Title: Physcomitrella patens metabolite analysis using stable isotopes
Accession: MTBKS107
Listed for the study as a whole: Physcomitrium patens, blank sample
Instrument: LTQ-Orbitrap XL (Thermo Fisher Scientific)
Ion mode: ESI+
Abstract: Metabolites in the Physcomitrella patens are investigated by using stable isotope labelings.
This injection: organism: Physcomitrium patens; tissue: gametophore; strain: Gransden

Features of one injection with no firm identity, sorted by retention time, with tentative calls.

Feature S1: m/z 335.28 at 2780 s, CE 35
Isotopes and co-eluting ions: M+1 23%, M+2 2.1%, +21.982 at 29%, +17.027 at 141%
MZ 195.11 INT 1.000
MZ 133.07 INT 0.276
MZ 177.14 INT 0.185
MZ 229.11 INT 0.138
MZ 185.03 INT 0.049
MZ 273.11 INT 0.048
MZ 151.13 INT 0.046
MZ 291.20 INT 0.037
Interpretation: Tentative composition C18H39O5+. This spectrum alone may not be enough to confirm it.

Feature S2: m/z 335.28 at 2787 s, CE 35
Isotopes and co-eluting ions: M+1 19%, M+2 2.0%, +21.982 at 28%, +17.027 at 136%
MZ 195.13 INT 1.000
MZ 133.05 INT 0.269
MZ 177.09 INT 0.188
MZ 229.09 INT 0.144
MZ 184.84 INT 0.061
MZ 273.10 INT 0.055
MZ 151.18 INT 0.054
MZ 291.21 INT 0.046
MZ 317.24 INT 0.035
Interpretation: Tentative composition C18H39O5+. This spectrum alone may not be enough to confirm it.

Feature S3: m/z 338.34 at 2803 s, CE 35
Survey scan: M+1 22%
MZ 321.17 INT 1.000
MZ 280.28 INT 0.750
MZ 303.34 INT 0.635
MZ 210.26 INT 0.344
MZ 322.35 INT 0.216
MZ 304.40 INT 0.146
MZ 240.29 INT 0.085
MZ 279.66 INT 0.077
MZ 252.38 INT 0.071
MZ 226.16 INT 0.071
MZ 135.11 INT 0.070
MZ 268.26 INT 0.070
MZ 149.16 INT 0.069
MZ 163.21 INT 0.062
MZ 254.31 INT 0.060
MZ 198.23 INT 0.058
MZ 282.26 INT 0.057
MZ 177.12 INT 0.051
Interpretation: Tentative composition C22H44NO+. This spectrum alone may not be enough to confirm it.

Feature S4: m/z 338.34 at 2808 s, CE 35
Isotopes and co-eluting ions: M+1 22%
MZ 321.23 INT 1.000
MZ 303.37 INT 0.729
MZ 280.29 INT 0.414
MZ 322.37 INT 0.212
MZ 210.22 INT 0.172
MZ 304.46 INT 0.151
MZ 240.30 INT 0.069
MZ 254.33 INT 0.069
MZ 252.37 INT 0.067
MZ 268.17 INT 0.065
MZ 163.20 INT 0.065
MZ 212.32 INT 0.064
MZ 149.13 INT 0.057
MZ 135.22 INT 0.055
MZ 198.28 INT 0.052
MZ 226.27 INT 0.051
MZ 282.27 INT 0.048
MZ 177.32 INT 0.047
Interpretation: Tentative composition C22H44NO+. This spectrum alone may not be enough to confirm it.

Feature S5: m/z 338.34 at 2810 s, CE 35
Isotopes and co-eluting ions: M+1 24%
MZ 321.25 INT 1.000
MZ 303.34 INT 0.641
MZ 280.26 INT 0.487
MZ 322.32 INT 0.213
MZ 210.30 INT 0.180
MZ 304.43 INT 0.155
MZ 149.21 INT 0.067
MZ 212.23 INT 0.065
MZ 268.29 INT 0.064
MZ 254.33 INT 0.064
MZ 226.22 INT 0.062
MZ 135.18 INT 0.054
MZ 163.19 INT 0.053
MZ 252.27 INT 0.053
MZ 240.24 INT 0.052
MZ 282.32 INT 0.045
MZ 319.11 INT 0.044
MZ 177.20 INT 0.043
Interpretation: Tentative composition C22H44NO+. This spectrum alone may not be enough to confirm it.

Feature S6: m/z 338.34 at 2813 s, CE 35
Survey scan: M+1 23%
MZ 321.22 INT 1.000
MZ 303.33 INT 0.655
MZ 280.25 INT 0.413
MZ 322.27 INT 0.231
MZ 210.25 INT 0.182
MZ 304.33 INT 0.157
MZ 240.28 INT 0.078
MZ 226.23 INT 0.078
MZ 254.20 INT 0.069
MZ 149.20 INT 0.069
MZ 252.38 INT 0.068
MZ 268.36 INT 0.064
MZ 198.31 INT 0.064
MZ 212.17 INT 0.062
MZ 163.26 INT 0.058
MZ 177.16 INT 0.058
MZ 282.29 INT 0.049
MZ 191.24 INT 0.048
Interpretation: Tentative composition C22H44NO+. This spectrum alone may not be enough to confirm it.

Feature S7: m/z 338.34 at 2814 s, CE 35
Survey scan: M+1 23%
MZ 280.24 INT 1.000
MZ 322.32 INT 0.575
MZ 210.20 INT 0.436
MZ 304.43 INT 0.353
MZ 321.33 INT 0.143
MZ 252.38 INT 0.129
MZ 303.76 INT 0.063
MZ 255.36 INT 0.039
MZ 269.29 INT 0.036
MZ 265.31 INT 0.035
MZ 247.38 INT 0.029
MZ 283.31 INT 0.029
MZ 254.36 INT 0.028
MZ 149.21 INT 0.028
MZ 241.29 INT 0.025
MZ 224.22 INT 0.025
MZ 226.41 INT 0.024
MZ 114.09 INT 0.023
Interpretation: Tentative composition C22H44NO+. This spectrum alone may not be enough to confirm it.

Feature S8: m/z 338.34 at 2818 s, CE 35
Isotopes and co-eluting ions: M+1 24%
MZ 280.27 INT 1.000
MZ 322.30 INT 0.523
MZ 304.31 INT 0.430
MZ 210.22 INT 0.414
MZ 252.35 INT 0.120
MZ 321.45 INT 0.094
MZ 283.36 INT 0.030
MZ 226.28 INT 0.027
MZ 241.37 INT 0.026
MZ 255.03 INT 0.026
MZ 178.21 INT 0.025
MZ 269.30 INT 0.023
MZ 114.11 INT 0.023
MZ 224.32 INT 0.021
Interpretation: Tentative composition C22H44NO+. This spectrum alone may not be enough to confirm it.

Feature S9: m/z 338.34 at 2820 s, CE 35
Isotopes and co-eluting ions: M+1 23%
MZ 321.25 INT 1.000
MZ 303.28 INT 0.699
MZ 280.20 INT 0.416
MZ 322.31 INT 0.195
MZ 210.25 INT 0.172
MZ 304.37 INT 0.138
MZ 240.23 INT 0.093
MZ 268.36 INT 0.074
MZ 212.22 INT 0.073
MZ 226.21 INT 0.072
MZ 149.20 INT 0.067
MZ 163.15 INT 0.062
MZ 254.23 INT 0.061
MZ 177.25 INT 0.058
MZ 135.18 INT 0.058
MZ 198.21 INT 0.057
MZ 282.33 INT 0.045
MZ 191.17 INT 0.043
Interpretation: Tentative composition C22H44NO+. This spectrum alone may not be enough to confirm it.

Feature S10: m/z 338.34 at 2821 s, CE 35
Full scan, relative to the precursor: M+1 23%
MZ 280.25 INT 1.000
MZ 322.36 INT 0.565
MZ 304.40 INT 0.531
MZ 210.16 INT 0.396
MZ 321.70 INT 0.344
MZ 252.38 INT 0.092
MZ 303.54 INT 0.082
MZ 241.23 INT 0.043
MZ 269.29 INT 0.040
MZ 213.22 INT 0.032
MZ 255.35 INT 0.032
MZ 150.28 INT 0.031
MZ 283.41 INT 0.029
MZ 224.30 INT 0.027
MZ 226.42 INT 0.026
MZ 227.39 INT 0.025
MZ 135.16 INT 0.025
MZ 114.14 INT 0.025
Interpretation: Tentative composition C22H44NO+. This spectrum alone may not be enough to confirm it.

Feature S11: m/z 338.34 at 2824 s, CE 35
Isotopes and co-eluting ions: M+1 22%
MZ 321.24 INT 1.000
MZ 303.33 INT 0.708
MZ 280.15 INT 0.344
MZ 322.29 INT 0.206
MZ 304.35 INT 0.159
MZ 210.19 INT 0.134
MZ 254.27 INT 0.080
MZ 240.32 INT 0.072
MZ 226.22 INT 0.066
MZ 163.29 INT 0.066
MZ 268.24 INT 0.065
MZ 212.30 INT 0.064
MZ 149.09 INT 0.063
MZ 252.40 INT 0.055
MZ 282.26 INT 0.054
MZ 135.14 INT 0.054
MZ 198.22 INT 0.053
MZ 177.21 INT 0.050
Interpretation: Tentative composition C22H44NO+. This spectrum alone may not be enough to confirm it.

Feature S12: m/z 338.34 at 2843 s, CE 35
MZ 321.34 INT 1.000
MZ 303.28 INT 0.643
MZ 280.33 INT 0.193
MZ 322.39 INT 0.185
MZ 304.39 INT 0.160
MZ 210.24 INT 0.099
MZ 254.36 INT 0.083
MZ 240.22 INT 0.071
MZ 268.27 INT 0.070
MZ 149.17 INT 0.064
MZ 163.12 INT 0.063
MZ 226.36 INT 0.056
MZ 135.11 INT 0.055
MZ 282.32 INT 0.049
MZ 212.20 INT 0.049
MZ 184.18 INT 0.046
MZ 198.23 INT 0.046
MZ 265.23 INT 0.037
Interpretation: Tentative composition C22H44NO+. A better scan would help confirm this.

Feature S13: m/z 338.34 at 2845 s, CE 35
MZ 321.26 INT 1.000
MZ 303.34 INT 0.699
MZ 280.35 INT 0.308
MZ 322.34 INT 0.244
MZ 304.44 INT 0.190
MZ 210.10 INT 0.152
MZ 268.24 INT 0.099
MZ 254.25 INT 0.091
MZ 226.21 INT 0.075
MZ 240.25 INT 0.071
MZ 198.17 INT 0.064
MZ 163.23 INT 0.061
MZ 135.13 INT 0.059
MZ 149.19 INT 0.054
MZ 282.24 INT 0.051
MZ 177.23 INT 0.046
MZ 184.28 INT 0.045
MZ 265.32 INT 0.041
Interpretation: Tentative composition C22H44NO+. A better scan would help confirm this.

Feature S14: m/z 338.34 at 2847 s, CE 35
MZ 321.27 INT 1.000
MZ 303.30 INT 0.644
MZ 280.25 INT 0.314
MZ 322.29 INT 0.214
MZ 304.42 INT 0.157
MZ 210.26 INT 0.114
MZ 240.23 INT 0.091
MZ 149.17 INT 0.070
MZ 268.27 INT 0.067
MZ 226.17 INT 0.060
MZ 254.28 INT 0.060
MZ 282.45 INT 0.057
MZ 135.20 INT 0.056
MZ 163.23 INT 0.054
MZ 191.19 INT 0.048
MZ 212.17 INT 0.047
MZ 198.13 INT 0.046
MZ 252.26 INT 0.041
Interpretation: Tentative composition C22H44NO+. A better scan would help confirm this.

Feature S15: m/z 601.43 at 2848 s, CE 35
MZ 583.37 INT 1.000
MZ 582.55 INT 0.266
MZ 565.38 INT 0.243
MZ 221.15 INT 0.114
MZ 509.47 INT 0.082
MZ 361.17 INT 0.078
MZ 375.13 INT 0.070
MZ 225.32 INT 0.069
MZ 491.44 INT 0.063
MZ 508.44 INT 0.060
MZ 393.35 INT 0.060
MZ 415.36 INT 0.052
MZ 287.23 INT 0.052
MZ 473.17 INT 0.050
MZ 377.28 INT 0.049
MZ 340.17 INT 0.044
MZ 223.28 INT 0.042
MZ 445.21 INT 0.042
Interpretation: Tentative composition C40H57O4+. This spectrum alone may not be enough to confirm it.

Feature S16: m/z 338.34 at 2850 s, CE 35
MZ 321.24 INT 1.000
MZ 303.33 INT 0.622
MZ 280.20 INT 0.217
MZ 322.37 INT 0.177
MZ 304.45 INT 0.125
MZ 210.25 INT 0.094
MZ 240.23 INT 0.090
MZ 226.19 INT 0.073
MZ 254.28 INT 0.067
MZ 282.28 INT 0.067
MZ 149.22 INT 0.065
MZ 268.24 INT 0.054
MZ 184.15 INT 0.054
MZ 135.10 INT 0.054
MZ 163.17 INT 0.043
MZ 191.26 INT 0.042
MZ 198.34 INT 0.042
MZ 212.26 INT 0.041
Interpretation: Tentative composition C22H44NO+. A better scan would help confirm this.

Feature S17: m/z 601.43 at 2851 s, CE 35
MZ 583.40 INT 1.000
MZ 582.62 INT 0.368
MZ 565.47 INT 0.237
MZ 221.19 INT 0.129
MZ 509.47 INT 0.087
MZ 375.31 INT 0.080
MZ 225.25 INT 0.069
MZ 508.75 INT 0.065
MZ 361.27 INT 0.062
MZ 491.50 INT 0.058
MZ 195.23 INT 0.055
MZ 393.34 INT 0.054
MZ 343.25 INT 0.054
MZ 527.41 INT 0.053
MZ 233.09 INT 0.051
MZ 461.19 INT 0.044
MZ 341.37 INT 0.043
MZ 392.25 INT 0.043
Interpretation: Tentative composition C40H57O4+. This spectrum alone may not be enough to confirm it.

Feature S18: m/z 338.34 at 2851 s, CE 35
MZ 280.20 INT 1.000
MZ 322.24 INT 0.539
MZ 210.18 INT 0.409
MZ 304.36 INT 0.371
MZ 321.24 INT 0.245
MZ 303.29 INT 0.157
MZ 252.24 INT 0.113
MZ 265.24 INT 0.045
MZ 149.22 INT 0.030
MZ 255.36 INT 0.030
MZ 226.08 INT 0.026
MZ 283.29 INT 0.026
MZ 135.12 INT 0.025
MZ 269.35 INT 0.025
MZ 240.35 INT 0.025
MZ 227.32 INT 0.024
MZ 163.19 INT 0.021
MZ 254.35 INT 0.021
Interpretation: Tentative composition C22H44NO+. A better scan would help confirm this.

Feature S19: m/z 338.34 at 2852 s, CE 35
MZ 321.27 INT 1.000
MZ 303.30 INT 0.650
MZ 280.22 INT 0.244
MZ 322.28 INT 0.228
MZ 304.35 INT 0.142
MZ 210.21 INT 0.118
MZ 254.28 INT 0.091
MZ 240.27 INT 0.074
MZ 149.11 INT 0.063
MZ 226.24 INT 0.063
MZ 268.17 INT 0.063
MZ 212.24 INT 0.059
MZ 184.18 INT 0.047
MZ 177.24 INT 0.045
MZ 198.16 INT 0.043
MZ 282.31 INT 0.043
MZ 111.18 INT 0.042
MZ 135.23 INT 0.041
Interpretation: Tentative composition C22H44NO+. A better scan would help confirm this.

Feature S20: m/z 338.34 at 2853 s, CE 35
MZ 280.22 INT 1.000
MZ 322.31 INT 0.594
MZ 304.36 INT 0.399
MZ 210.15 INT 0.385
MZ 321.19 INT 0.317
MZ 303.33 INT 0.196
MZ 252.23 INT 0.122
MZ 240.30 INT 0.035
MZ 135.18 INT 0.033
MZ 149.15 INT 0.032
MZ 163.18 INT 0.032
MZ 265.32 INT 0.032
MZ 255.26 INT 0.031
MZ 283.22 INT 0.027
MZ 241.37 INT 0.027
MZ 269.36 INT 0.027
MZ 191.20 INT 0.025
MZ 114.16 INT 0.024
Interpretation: Tentative composition C22H44NO+. A better scan would help confirm this.

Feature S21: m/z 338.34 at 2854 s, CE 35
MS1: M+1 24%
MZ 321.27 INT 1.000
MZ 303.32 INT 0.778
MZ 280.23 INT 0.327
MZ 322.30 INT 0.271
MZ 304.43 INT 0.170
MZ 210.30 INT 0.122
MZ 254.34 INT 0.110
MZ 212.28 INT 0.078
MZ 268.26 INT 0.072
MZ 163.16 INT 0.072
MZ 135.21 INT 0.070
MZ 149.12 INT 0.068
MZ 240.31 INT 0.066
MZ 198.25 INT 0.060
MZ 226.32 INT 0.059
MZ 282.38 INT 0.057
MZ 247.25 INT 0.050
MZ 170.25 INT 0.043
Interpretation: Tentative composition C22H44NO+. A better scan would help confirm this.

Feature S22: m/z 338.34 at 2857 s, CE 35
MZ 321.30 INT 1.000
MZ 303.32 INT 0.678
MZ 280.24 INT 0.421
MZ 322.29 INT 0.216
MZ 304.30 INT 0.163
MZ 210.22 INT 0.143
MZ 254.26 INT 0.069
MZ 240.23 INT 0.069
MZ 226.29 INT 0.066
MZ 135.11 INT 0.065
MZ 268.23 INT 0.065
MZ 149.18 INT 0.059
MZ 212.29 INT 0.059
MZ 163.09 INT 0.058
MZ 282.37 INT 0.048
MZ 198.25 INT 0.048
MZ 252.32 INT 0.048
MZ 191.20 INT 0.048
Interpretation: Tentative composition C22H44NO+. A better scan would help confirm this.

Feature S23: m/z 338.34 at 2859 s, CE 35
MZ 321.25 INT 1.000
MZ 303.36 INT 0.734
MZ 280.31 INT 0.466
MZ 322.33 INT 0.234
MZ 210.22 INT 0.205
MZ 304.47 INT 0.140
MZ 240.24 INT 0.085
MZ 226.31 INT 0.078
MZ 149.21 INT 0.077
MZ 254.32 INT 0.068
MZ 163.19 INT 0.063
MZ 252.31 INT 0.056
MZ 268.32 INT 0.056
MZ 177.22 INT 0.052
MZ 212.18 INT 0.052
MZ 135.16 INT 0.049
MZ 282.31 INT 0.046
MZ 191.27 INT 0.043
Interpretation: Tentative composition C22H44NO+. A better scan would help confirm this.

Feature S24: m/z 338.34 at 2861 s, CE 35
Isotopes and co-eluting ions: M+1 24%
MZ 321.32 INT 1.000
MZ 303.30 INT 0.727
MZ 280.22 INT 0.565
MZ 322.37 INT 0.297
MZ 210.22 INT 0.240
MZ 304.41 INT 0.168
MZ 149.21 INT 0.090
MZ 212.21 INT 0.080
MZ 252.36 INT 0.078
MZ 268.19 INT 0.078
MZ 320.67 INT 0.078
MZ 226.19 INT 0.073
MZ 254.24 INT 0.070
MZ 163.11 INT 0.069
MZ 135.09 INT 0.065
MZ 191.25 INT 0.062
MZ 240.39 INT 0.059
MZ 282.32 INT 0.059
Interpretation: Tentative composition C22H44NO+. A better scan would help confirm this.

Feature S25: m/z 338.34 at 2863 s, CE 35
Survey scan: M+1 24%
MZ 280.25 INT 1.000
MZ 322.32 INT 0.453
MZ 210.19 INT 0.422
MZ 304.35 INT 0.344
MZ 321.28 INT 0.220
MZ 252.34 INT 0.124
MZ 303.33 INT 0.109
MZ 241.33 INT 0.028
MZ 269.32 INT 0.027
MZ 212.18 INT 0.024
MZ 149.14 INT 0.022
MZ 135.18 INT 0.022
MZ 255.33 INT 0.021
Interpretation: Tentative composition C22H44NO+. A better scan would help confirm this.
